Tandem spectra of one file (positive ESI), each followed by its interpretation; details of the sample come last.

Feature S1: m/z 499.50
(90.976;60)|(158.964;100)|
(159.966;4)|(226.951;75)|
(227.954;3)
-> Reads as inorganic or metal-containing ion. Estimated probability 0.80. Elutes at 1.4 min.

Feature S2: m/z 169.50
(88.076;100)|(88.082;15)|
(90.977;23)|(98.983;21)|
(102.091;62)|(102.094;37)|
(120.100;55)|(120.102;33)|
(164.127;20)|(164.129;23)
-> Reads as inorganic or metal-containing ion. This scan alone may not settle the call. Estimated probability 0.78. Elutes at 1.4 min.

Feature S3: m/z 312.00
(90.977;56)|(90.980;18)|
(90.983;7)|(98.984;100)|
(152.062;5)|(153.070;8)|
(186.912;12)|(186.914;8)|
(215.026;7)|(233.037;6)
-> Reads as inorganic or metal-containing ion. This scan alone may not settle the call. Estimated probability 0.78. Elutes at 1.4 min.

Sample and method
Study organism: Water
Preparation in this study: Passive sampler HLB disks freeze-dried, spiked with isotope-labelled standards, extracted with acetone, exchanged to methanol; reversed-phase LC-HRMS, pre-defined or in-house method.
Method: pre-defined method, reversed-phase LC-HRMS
Material: drinking water passive sampler extract
